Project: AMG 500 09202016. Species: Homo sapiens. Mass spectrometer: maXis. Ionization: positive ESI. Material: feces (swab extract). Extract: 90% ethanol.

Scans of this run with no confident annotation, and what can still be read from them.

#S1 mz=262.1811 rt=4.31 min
160.0800   0.039
173.0915   0.053
188.1091   0.081
189.1327   0.034
214.1252   0.156
229.1469   0.563 (C15H19NO+•)
230.1504   0.052
244.1711   0.830 (C16H22NO+)
245.1719   0.112
262.1810   1.000 (C16H24NO2+ (precursor))
-> Ion C16H24NO2+, likely [M+H]+ of C16H23NO2; structure open. This scan alone may not settle the call.

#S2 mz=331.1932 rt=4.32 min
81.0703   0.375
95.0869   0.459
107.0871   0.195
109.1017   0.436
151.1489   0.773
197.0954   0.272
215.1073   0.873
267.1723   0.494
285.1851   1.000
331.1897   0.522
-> Fragments with one fitting formula: 151.1489 C11H19+, 109.1017 C8H13+, 81.0703 C6H9+. No confident formula. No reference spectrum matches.

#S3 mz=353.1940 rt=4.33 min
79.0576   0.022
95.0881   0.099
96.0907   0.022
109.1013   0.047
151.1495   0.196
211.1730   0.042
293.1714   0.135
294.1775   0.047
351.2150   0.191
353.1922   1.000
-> Ion formula probably C17H30NaO6+. This scan alone may not settle the call.

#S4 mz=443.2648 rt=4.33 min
81.0711   0.182 (C6H9+)
91.0565   0.170
93.0712   0.355 (C7H9+)
95.0864   0.194 (C7H11+)
105.0699   0.286 (C8H9+)
109.1013   0.281 (C8H13+)
119.0861   0.332 (C9H11+)
121.1008   0.206 (C9H13+)
147.1144   0.348
203.1803   1.000 (C15H23+)
-> Ion formula probably C23H39O8+.
Structure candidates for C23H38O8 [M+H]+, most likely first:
  Cochliobolin E, CC(=O)OCC1C2C(COC3OC(CO)C(O)C(O)C3O)=C(C)C1(C)CCC2C(C)C: 0.11
  not listed: 0.89

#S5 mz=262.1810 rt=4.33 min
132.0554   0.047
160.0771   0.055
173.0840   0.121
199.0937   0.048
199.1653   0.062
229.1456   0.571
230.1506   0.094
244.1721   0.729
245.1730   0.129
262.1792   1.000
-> The ion is C16H24NO2+. This scan alone may not settle the call.

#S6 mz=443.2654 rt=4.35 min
89.0604   0.279 (C4H9O2+)
93.0704   0.247 (C7H9+)
95.0869   0.424 (C7H11+)
105.0708   0.290 (C8H9+)
119.0873   0.519
121.1036   0.300
133.1017   0.454 (C10H13+)
147.1175   0.527 (C11H15+)
203.1801   1.000 (C15H23+)
283.1795   0.381
-> Ion C23H39O8+, likely [M+H]+ of C23H38O8; structure open.
Structure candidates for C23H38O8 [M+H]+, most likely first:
  Cochliobolin E, CC(=O)OCC1C2C(COC3OC(CO)C(O)C(O)C3O)=C(C)C1(C)CCC2C(C)C: 0.20
  not listed: 0.80

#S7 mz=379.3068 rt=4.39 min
85.1027   0.104
89.0609   0.740 (C4H9O2+)
107.0735   0.066
133.0869   0.864 (C6H13O3+)
151.0973   0.185 (C6H15O4+)
177.1122   0.159 (C8H17O4+)
195.1233   0.066 (C8H19O5+)
239.1508   1.000 (C10H23O6+)
240.1557   0.080
319.1893   0.076
-> Ion C20H43O6+, likely [M+H]+ of C20H42O6; structure open. Class: Organooxygen compounds.
Structure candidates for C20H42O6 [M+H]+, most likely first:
  2-[2-[2-[2-(2-decoxyethoxy)ethoxy]ethoxy]ethoxy]ethanol, CCCCCCCCCCOCCOCCOCCOCCOCCO: 0.30
  CCCCCCCCC(C)OCCOCCOCCOCCOCCO: 0.17
  CCCCCCC(C)CCOCCOCCOCCOCCOCCO: 0.04
  not listed: 0.49

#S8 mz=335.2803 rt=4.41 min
85.1025   0.262 (C6H13+)
89.0613   1.000
90.0626   0.062
107.0716   0.131 (C4H11O3+)
131.0869   0.046 (C10H11+)
133.0872   0.487
151.0991   0.130
177.1107   0.115
195.1230   0.864 (C8H19O5+)
196.1256   0.059
-> Ion C18H39O5+, likely [M+H]+ of C18H38O5; structure open. This scan alone may not settle the call.
Structure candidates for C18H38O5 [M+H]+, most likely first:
  2-[2-[2-(2-decoxyethoxy)ethoxy]ethoxy]ethanol, CCCCCCCCCCOCCOCCOCCOCCO: 0.31
  2-[2-[2-[2-(4-methylnonoxy)ethoxy]ethoxy]ethoxy]ethanol, CCCCCC(C)CCCOCCOCCOCCOCCO: 0.05
  2-[2-[2-[2-(3-methylnonoxy)ethoxy]ethoxy]ethoxy]ethanol, CCCCCCC(C)CCOCCOCCOCCOCCO: 0.04
  2-[2-[2-[2-(6-methylnonoxy)ethoxy]ethoxy]ethoxy]ethanol, CCCC(C)CCCCCOCCOCCOCCOCCO: 0.04
  2-[2-[2-[2-(5-methylnonoxy)ethoxy]ethoxy]ethoxy]ethanol, CCCCC(C)CCCCOCCOCCOCCOCCO: 0.03
  not listed: 0.53

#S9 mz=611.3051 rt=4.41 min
117.0692   0.046 (C9H9+)
133.1030   0.049
145.1015   0.046 (C11H13+)
229.1954   0.072 (C17H25+)
371.2175   0.085
431.2416   0.069 (C23H36NaO6+)
491.2634   0.053
551.2835   0.111 (C27H44NaO10+)
609.3259   0.218
611.3054   1.000 (C29H48NaO12+ (precursor))
-> Ion formula probably C29H48NaO12+. This scan alone may not settle the call.

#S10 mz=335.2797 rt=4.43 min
85.1028   0.274
89.0611   0.927
99.1173   0.111 (C7H15+)
107.0683   0.143
133.0874   0.610
141.1649   0.167 (C10H21+)
177.1094   0.107
195.1225   1.000 (C8H19O5+)
196.1239   0.118
333.2069   0.146
-> Ion C18H39O5+, likely [M+H]+ of C18H38O5; structure open. This scan alone may not settle the call.
Structure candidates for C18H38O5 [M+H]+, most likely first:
  2-[2-[2-(2-decoxyethoxy)ethoxy]ethoxy]ethanol, CCCCCCCCCCOCCOCCOCCOCCO: 0.16
  2-[2-[2-[2-(3-methylnonoxy)ethoxy]ethoxy]ethoxy]ethanol, CCCCCCC(C)CCOCCOCCOCCOCCO: 0.03
  not listed: 0.81

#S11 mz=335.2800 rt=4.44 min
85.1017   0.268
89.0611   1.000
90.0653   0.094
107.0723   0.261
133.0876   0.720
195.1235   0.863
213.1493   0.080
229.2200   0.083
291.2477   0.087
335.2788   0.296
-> Ion formula probably C18H39O5+. This scan alone may not settle the call.

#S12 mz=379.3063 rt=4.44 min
85.1035   0.105
89.0606   1.000 (C4H9O2+)
107.0845   0.102
133.0871   0.517 (C6H13O3+)
151.0960   0.085 (C6H15O4+)
177.1137   0.172 (C8H17O4+)
185.1936   0.134
239.1534   0.216
319.1862   0.119
379.3028   0.169 (C20H43O6+ (precursor))
-> Ion C20H43O6+, likely [M+H]+ of C20H42O6; structure open.
Structure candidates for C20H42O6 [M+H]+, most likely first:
  2-[2-[2-[2-(2-decoxyethoxy)ethoxy]ethoxy]ethoxy]ethanol, CCCCCCCCCCOCCOCCOCCOCCOCCO: 0.30
  CCCCCCCCC(C)OCCOCCOCCOCCOCCO: 0.17
  CCCCCCC(C)CCOCCOCCOCCOCCOCCO: 0.04
  not listed: 0.49

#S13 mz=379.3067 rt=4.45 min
85.1021   0.317 (C6H13+)
89.0608   1.000 (C4H9O2+)
133.0868   0.934 (C6H13O3+)
141.1651   0.240 (C10H21+)
177.1117   0.112 (C8H17O4+)
177.1648   0.111 (C13H21+)
229.2202   0.176
239.1481   0.317
319.1883   0.103
377.2202   0.102
-> Ion C20H43O6+, likely [M+H]+ of C20H42O6; structure open.
Structure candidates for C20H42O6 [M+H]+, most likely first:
  2-[2-[2-[2-(2-decoxyethoxy)ethoxy]ethoxy]ethoxy]ethanol, CCCCCCCCCCOCCOCCOCCOCCOCCO: 0.30
  CCCCCCCCC(C)OCCOCCOCCOCCOCCO: 0.17
  CCCCCCC(C)CCOCCOCCOCCOCCOCCO: 0.04
  not listed: 0.49

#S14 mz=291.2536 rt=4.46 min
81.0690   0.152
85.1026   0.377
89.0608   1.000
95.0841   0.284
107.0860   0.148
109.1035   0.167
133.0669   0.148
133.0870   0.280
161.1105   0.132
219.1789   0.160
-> Ion C16H35O4+, likely [M+H]+ of C16H34O4; structure open.

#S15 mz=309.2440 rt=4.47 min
79.0550   0.341 (C6H7+)
81.0712   1.000 (C6H9+)
89.0615   0.740
93.0696   0.547 (C7H9+)
95.0863   0.796 (C7H11+)
98.9839   0.281
121.0990   0.230
135.1173   0.250 (C10H15+)
151.0943   0.443
291.2546   0.390
-> Ion formula probably C19H33O3+. This scan alone may not settle the call.

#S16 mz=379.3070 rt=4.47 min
85.1021   0.325 (C6H13+)
89.0606   1.000 (C4H9O2+)
130.0878   0.098
133.0871   0.816 (C6H13O3+)
161.1318   0.127
177.1115   0.211
177.1682   0.156
185.1962   0.122
229.2187   0.207
319.1861   0.125
-> Ion formula probably C20H43O6+.
Structure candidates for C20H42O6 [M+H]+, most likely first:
  2-[2-[2-[2-(2-decoxyethoxy)ethoxy]ethoxy]ethoxy]ethanol, CCCCCCCCCCOCCOCCOCCOCCOCCO: 0.39
  not listed: 0.61

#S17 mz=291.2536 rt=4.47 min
79.0563   0.117
85.1034   0.260
89.0599   1.000
107.0716   0.197 (C4H11O3+)
123.1162   0.114 (C9H15+)
133.0867   0.186
151.0969   0.305 (C6H15O4+)
152.0985   0.108
201.1376   0.087
289.6815   0.108
-> Ion C16H35O4+, likely [M+H]+ of C16H34O4; structure open. Class: Organooxygen compounds.
Structure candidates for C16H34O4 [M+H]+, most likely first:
  2-[2-(2-decoxyethoxy)ethoxy]ethanol, CCCCCCCCCCOCCOCCOCCO: 0.39
  2-[2-[2-(7-methylnonoxy)ethoxy]ethoxy]ethanol, CCC(C)CCCCCCOCCOCCOCCO: 0.04
  2-[2-[2-(3-methylnonoxy)ethoxy]ethoxy]ethanol, CCCCCCC(C)CCOCCOCCOCCO: 0.03
  not listed: 0.54

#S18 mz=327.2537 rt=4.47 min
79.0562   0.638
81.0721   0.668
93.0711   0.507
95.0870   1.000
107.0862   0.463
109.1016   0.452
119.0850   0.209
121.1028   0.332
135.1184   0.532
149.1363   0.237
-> The ion is C19H35O4+. This scan alone may not settle the call.

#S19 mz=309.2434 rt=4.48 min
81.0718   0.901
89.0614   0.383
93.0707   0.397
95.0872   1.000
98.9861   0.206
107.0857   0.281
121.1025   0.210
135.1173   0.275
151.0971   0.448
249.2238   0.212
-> Ion formula probably C19H33O3+. This scan alone may not settle the call. Much of the strong signal is not assigned to this ion.

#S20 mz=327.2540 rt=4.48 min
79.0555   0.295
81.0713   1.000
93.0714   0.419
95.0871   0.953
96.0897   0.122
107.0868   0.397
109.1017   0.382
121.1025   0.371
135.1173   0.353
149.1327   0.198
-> Ion formula probably C19H35O4+. This scan alone may not settle the call.

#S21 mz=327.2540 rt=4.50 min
79.0559   0.399
81.0714   1.000
93.0713   0.445
95.0864   0.891 (C7H11+)
107.0859   0.295 (C8H11+)
109.1018   0.289 (C8H13+)
121.1024   0.315 (C9H13+)
123.1164   0.141 (C9H15+)
135.1181   0.304 (C10H15+)
149.1331   0.159 (C11H17+)
-> Ion C19H35O4+, likely [M+H]+ of C19H34O4; structure open.
Structure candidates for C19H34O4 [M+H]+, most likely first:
  Avocadyne Acetate, C#CCCCCCCCCCCCC(O)CC(O)COC(C)=O: 0.30
  1,2-dihydroxyheptadec-16-yn-4-yl acetate, C#CCCCCCCCCCCCC(CC(O)CO)OC(C)=O: 0.05
  not listed: 0.65

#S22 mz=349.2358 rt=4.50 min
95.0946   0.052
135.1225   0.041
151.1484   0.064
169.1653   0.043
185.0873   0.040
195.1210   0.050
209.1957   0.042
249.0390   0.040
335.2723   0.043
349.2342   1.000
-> The ion is C19H34NaO4+. Another ion of the same compound would help confirm this.

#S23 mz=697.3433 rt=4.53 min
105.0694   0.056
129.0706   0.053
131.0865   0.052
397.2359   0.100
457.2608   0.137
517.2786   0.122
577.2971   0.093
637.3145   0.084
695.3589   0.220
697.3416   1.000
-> Ion formula probably C35H53O14+. This scan alone may not settle the call.

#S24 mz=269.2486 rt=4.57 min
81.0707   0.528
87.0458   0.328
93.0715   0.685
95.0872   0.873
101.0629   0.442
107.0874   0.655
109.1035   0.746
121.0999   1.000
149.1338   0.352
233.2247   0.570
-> The ion is C17H33O2+. This scan alone may not settle the call. Much of the strong signal is not assigned to this ion.

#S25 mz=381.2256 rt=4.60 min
109.1051   0.091
171.1173   0.046 (C13H15+)
259.1686   0.042
261.1828   0.066 (C15H26NaO2+)
301.2560   0.056
321.2051   0.323 (C17H30NaO4+)
322.2176   0.041
379.2151   0.056
379.2701   0.037
381.2258   1.000 (C19H34NaO6+ (precursor))
-> Ion C19H34NaO6+, likely [M+Na]+ of C19H34O6; structure open. This scan alone may not settle the call.

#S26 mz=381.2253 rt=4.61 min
81.0694   0.026 (C6H9+)
93.0695   0.026 (C7H9+)
95.0841   0.022
109.1020   0.032 (C8H13+)
113.0590   0.019 (C6H9O2+)
301.2518   0.033
321.2041   0.262 (C17H30NaO4+)
322.2079   0.078
379.2491   0.044
381.2257   1.000 (C19H34NaO6+ (precursor))
-> Ion C19H34NaO6+, likely [M+Na]+ of C19H34O6; structure open. This scan alone may not settle the call.

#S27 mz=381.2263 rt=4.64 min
81.0729   0.019
121.1012   0.032 (C9H13+)
123.1170   0.032 (C9H15+)
203.1824   0.020
245.2308   0.020
261.1806   0.025
301.2534   0.034
321.2027   0.239 (C17H30NaO4+)
379.2179   0.042
381.2252   1.000 (C19H34NaO6+ (precursor))
-> Ion C19H34NaO6+, likely [M+Na]+ of C19H34O6; structure open. This scan alone may not settle the call.

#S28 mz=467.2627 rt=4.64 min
81.0703   0.032 (C6H9+)
109.1014   0.028 (C8H13+)
135.1180   0.031 (C10H15+)
199.1701   0.186 (C12H23O2+)
347.2216   0.037
405.2626   0.027 (C22H38NaO5+)
407.2419   0.103 (C21H36NaO6+)
408.2453   0.031
465.2870   0.079
467.2632   1.000 (C23H40NaO8+ (precursor))
-> Ion C23H40NaO8+, likely [M+Na]+ of C23H40O8; structure open.

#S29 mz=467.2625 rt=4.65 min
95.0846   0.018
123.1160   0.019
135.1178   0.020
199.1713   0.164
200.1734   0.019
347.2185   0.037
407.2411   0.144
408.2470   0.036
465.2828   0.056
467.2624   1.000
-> Ion formula probably C23H40NaO8+. This scan alone may not settle the call.

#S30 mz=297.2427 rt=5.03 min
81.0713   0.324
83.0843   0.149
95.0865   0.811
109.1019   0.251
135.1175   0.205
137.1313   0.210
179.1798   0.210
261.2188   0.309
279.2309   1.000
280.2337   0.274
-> The ion is C18H33O3+. This scan alone may not settle the call.

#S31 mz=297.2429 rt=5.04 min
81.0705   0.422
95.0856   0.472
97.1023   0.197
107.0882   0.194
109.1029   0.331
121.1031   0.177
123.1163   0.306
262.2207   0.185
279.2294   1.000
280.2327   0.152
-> The ion is C18H33O3+.

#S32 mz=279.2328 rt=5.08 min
81.0718   0.445
95.0856   0.294 (C7H11+)
99.0808   0.422 (C6H11O+)
109.1019   0.401 (C8H13+)
123.1165   0.308 (C9H15+)
135.1175   0.226 (C10H15+)
147.1182   0.266 (C11H15+)
149.0252   0.232
251.2368   0.208 (C17H31O+)
279.2342   1.000 (C18H31O2+ (precursor))
-> The ion is C18H31O2+.

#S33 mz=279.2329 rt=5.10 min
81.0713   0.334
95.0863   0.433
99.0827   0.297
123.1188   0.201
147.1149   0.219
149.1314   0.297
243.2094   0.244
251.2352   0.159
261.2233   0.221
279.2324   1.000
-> The ion is C18H31O2+. This scan alone may not settle the call.

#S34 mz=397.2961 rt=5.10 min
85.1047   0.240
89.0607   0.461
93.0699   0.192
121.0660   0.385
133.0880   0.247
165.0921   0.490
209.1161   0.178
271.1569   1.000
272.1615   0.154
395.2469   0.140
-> Ion formula probably C23H41O5+. This scan alone may not settle the call.
